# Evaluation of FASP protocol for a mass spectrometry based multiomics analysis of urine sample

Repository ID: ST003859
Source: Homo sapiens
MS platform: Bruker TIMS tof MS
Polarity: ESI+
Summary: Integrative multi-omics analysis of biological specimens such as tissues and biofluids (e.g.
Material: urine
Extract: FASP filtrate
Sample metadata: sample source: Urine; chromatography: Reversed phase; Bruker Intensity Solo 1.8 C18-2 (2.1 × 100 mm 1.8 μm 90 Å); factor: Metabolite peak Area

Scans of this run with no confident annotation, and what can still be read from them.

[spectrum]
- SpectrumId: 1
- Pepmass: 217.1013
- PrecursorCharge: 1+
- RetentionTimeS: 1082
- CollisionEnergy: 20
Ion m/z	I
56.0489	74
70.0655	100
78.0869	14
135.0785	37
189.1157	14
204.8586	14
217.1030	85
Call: Ranked ion formulas (unconfirmed): C9H17N2O2S+ (69% of fragment height). Low-mass fragments fit 70.0655 C4H8N+, 56.0489 C3H6N+.

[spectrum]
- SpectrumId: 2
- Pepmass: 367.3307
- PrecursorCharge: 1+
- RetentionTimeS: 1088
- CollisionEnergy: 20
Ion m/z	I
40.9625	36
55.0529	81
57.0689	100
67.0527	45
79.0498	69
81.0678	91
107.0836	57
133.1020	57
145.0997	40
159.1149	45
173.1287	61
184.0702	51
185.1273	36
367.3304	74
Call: Ranked ion formulas (unconfirmed): C22H43N2O2+ (78% of fragment height). Low-mass fragments fit 57.0689 C4H9+, 55.0529 C4H7+.

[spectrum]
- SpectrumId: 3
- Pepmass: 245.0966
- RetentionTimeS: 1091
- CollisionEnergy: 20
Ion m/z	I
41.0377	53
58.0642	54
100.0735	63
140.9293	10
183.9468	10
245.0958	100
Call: Low-mass fragments fit 58.0642 C3H8N+, 41.0377 C3H5+.
